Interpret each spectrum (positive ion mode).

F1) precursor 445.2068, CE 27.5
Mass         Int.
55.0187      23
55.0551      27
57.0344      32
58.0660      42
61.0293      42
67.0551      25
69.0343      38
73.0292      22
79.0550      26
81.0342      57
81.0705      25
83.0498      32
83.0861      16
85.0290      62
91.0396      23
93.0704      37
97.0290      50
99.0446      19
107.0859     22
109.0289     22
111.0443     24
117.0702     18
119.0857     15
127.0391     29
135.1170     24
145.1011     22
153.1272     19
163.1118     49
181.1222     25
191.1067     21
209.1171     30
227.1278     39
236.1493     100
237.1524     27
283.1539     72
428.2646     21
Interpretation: The ion is C21H33O10+.
Fragment ions: 55.0187: C3H3O+ | 55.0551: C4H7+ | 57.0344: C3H5O+ | 61.0293: C2H5O2+ | 67.0551: C5H7+ | 69.0343: C4H5O+ | 73.0292: C3H5O2+ | 79.0550: C6H7+ | 81.0342: C5H5O+ | 81.0705: C6H9+ | 83.0498: C5H7O+ | 83.0861: C6H11+ | 85.0290: C4H5O2+ | 91.0396: C3H7O3+ | 93.0704: C7H9+ | 97.0290: C5H5O2+ | 99.0446: C5H7O2+ | 107.0859: C8H11+ | 109.0289: C6H5O2+ | 111.0443: C6H7O2+ | 117.0702: C9H9+ | 119.0857: C9H11+ | 127.0391: C6H7O3+ | 135.1170: C10H15+ | 145.1011: C11H13+ | 153.1272: C10H17O+ | 163.1118: C11H15O+ | 181.1222: C11H17O2+ | 191.1067: C12H15O2+ | 209.1171: C12H17O3+ | 227.1278: C12H19O4+ | 283.1539: C15H23O5+

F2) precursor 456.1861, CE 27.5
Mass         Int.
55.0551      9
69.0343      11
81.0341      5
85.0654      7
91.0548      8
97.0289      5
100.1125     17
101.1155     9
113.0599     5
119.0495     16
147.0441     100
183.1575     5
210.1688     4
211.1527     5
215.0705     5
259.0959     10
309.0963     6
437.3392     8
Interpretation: Likely formula C21H26O10 ([M+NH4]+, ion C21H30NO10+).
Fragment ions: 55.0551: C4H7+ | 69.0343: C4H5O+ | 81.0341: C5H5O+ | 85.0654: C5H9O+ | 91.0548: C7H7+ | 97.0289: C5H5O2+ | 113.0599: C6H9O2+ | 119.0495: C8H7O+ | 147.0441: C9H7O2+ | 215.0705: C13H11O3+

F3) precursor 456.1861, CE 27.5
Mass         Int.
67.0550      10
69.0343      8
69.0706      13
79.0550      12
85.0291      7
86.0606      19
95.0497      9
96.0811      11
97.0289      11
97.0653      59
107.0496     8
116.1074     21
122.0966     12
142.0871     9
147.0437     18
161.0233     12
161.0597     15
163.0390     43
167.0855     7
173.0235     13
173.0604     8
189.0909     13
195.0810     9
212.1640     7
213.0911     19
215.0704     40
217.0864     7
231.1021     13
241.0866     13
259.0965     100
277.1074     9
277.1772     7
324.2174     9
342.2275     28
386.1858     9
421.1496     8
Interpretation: Ion formula probably C21H30NO10+.
Fragment ions: 67.0550: C5H7+ | 69.0343: C4H5O+ | 69.0706: C5H9+ | 79.0550: C6H7+ | 85.0291: C4H5O2+ | 95.0497: C6H7O+ | 97.0289: C5H5O2+ | 97.0653: C6H9O+ | 107.0496: C7H7O+ | 147.0437: C9H7O2+ | 161.0233: C9H5O3+ | 161.0597: C10H9O2+ | 163.0390: C9H7O3+ | 167.0855: C13H11+ | 173.0604: C11H9O2+ | 189.0909: C12H13O2+ | 195.0810: C14H11O+ | 213.0911: C14H13O2+ | 215.0704: C13H11O3+ | 217.0864: C13H13O3+ | 231.1021: C14H15O3+ | 241.0866: C15H13O3+ | 259.0965: C15H15O4+ | 277.1074: C15H17O5+ | 324.2174: C18H30NO4+ | 421.1496: C21H25O9+

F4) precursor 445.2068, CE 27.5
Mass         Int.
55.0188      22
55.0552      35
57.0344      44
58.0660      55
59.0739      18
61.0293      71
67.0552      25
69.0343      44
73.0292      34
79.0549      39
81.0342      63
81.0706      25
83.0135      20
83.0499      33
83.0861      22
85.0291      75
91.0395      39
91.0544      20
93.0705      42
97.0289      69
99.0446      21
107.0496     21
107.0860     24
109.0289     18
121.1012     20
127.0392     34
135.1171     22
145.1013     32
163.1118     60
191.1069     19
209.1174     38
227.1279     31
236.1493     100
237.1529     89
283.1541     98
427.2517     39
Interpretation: The ion is C21H33O10+.
Fragment ions: 55.0188: C3H3O+ | 55.0552: C4H7+ | 57.0344: C3H5O+ | 61.0293: C2H5O2+ | 67.0552: C5H7+ | 69.0343: C4H5O+ | 73.0292: C3H5O2+ | 79.0549: C6H7+ | 81.0342: C5H5O+ | 81.0706: C6H9+ | 83.0135: C4H3O2+ | 83.0499: C5H7O+ | 83.0861: C6H11+ | 85.0291: C4H5O2+ | 91.0395: C3H7O3+ | 91.0544: C7H7+ | 93.0705: C7H9+ | 97.0289: C5H5O2+ | 99.0446: C5H7O2+ | 107.0496: C7H7O+ | 107.0860: C8H11+ | 109.0289: C6H5O2+ | 121.1012: C9H13+ | 127.0392: C6H7O3+ | 135.1171: C10H15+ | 145.1013: C11H13+ | 163.1118: C11H15O+ | 191.1069: C12H15O2+ | 209.1174: C12H17O3+ | 227.1279: C12H19O4+ | 283.1541: C15H23O5+

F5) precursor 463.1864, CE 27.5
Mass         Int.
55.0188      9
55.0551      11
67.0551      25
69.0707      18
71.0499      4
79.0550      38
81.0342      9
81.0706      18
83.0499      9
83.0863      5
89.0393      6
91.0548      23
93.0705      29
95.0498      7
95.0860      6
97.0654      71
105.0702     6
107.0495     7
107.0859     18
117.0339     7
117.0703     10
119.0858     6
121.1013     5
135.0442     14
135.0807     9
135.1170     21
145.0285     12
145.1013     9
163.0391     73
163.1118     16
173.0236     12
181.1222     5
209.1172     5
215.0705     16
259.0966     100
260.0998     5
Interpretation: Fragments with one fitting formula: 163.1118 C11H15O+, 145.1013 C11H13+, 135.1170 C10H15+, 135.0807 C9H11O+, 121.1013 C9H13+, 119.0858 C9H11+, 117.0703 C9H9+, 107.0859 C8H11+, 107.0495 C7H7O+, 105.0702 C8H9+, 97.0654 C6H9O+, 95.0860 C7H11+, 95.0498 C6H7O+, 93.0705 C7H9+, 91.0548 C7H7+, 89.0393 C7H5+, 83.0499 C5H7O+, 81.0706 C6H9+, 81.0342 C5H5O+, 79.0550 C6H7+. Possible markers: 91.0548 (benzyl or tropylium). No confident formula. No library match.

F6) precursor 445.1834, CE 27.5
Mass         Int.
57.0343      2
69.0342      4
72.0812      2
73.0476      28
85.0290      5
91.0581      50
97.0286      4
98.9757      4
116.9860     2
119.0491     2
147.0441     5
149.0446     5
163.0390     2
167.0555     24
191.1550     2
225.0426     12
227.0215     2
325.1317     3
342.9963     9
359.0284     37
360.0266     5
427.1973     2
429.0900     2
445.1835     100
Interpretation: Ion formula probably C22H30NaO8+. Much of the strong signal is not assigned to this ion.

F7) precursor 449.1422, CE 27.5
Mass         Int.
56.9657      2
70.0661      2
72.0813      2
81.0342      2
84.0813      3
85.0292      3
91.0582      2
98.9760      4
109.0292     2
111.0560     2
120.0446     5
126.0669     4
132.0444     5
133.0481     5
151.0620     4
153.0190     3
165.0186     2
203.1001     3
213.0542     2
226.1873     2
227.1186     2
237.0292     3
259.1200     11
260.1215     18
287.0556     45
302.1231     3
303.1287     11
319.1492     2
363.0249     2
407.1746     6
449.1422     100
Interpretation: Fragments with one fitting formula: 151.0620 C6H7N4O+, 126.0669 C5H8N3O+, 84.0813 C5H10N+. No confident formula. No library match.

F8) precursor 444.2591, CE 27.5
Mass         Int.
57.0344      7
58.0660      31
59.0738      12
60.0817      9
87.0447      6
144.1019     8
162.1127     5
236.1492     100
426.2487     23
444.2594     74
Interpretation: Likely formula C22H37NO8 ([M+H]+, ion C22H38NO8+).
Fragment ions: 57.0344: C3H5O+ | 58.0660: C3H8N+ | 60.0817: C3H10N+ | 87.0447: C4H7O2+ | 144.1019: C7H14NO2+ | 162.1127: C7H16NO3+ | 236.1492: C10H22NO5+ | 426.2487: C22H36NO7+ | 444.2594: C22H38NO8+ (precursor)

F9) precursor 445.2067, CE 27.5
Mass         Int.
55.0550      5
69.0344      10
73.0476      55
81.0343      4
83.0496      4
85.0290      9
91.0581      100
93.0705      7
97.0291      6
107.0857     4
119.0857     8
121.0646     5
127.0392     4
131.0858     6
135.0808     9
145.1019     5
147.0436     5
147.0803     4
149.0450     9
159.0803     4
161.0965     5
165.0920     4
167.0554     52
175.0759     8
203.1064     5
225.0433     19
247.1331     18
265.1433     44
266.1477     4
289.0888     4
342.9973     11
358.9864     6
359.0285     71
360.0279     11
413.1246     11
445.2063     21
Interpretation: Likely formula C21H32O10 ([M+H]+, ion C21H33O10+). Much of the strong signal is not assigned to this ion.

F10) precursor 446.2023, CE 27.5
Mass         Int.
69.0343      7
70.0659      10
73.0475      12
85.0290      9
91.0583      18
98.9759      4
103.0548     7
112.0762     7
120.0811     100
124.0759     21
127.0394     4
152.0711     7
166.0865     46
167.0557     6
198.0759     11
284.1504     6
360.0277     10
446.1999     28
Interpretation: Formula candidates: C20H32NO10+ (score 0.72, explains 67%). Assuming C20H32NO10+: main product ions: 284.1504 C14H22NO5+, 198.0759 C9H12NO4+, 167.0557 C5H11O6+, 166.0865 C9H12NO2+, 152.0711 C8H10NO2+, 127.0394 C6H7O3+, 103.0548 C8H7+, 85.0290 C4H5O2+, 69.0343 C4H5O+. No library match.

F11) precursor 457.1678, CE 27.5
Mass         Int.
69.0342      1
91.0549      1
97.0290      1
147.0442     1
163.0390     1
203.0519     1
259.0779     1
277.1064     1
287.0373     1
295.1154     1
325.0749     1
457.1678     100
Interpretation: Ion formula probably C19H30NaO11+.
Fragment ions: 69.0342: C4H5O+ | 91.0549: C7H7+ | 97.0290: C5H5O2+ | 147.0442: C9H7O2+ | 163.0390: C9H7O3+ | 277.1064: C13H18NaO5+ | 287.0373: C9H12NaO9+ | 295.1154: C13H20NaO6+ | 325.0749: C9H18NaO11+ | 457.1678: C19H30NaO11+ (precursor)

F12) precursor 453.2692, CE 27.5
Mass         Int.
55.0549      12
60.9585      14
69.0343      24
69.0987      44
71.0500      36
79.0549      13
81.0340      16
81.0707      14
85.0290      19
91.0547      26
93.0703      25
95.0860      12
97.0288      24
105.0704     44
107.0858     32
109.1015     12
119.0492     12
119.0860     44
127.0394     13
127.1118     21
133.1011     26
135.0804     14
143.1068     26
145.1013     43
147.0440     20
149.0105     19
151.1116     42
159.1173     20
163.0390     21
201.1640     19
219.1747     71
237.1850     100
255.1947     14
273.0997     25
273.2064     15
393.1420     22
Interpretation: Mass differences fit C6H12O6 to 273.2064. Formula candidates: C21H41O10+ (score 0.70, explains 77%). The first would be C21H40O10 as [M+H]+. Assuming C21H41O10+: assigned ions: 273.2064 C15H29O4+, 237.1850 C15H25O2+, 219.1747 C15H23O+, 201.1640 C15H21+, 163.0390 C9H7O3+, 159.1173 C12H15+, 151.1116 C10H15O+, 147.0440 C9H7O2+, 145.1013 C11H13+, 143.1068 C8H15O2+, 135.0804 C9H11O+, 133.1011 C10H13+, 127.1118 C8H15O+, 127.0394 C6H7O3+, 119.0860 C9H11+, 119.0492 C8H7O+, 109.1015 C8H13+, 107.0858 C8H11+, 105.0704 C8H9+, 97.0288 C5H5O2+, 95.0860 C7H11+, 93.0703 C7H9+, 91.0547 C7H7+, 85.0290 C4H5O2+, 81.0707 C6H9+, 81.0340 C5H5O+, 79.0549 C6H7+, 71.0500 C4H7O+, 69.0343 C4H5O+, 55.0549 C4H7+. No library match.

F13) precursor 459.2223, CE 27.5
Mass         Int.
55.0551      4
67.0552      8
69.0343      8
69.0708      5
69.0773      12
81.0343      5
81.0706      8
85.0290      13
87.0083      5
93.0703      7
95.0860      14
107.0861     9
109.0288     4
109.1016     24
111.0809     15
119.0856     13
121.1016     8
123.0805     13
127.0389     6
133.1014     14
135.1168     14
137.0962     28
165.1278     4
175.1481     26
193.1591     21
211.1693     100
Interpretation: Tentatively CC1=CC(=O)CC(C)(C)C1CCC(C)OC1OC(COC(=O)CC(=O)O)C(O)C(O)C1O or a related isomer (C22H34O10, [M+H]+). Likely class: Fatty Acyls.
Fragment ions: 55.0551: C4H7+ | 67.0552: C5H7+ | 69.0343: C4H5O+ | 69.0708: C5H9+ | 81.0343: C5H5O+ | 81.0706: C6H9+ | 85.0290: C4H5O2+ | 87.0083: C3H3O3+ | 93.0703: C7H9+ | 95.0860: C7H11+ | 107.0861: C8H11+ | 109.0288: C6H5O2+ | 109.1016: C8H13+ | 111.0809: C7H11O+ | 119.0856: C9H11+ | 121.1016: C9H13+ | 123.0805: C8H11O+ | 127.0389: C6H7O3+ | 133.1014: C10H13+ | 135.1168: C10H15+ | 137.0962: C9H13O+ | 165.1278: C11H17O+ | 175.1481: C13H19+ | 193.1591: C13H21O+ | 211.1693: C13H23O2+
Ranked candidates for C22H34O10 [M+H]+: 0.66 CC1=CC(=O)CC(C)(C)C1CCC(C)OC1OC(COC(=O)CC(=O)O)C(O)C(O)C1O | 0.34 something else

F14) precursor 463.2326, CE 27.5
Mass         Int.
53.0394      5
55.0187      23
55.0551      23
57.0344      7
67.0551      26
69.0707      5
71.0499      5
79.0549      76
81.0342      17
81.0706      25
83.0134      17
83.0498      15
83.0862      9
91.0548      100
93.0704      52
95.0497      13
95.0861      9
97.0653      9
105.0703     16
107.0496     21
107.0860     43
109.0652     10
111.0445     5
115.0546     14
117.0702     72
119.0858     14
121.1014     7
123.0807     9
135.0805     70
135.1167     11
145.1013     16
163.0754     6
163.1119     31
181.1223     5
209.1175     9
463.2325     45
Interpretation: Ion formula probably C25H35O8+.
Fragment ions: 53.0394: C4H5+ | 55.0187: C3H3O+ | 55.0551: C4H7+ | 57.0344: C3H5O+ | 67.0551: C5H7+ | 69.0707: C5H9+ | 71.0499: C4H7O+ | 79.0549: C6H7+ | 81.0342: C5H5O+ | 81.0706: C6H9+ | 83.0134: C4H3O2+ | 83.0498: C5H7O+ | 83.0862: C6H11+ | 91.0548: C7H7+ | 93.0704: C7H9+ | 95.0497: C6H7O+ | 95.0861: C7H11+ | 97.0653: C6H9O+ | 105.0703: C8H9+ | 107.0496: C7H7O+ | 107.0860: C8H11+ | 109.0652: C7H9O+ | 111.0445: C6H7O2+ | 115.0546: C9H7+ | 117.0702: C9H9+ | 119.0858: C9H11+ | 121.1014: C9H13+ | 123.0807: C8H11O+ | 135.0805: C9H11O+ | 135.1167: C10H15+ | 145.1013: C11H13+ | 163.0754: C10H11O2+ | 163.1119: C11H15O+ | 181.1223: C11H17O2+ | 209.1175: C12H17O3+ | 463.2325: C25H35O8+ (precursor)

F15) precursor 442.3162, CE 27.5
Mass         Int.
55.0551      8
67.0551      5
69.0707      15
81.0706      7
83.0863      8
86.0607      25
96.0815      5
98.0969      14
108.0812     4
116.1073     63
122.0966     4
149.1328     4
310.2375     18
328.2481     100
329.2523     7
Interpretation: Formula candidates: C24H44NO6+ (score 0.77, explains 79%). Assuming C24H44NO6+: fragment formulas: 328.2481 C18H34NO4+, 310.2375 C18H32NO3+, 149.1328 C11H17+, 83.0863 C6H11+, 81.0706 C6H9+, 69.0707 C5H9+, 67.0551 C5H7+, 55.0551 C4H7+. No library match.

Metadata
Study organism: Lygodium japonicum
Mass spectrometer: Q Exactive
Dataset: Reference metabolome of Lygodium japonicum, several tissues, redundant spectra removed
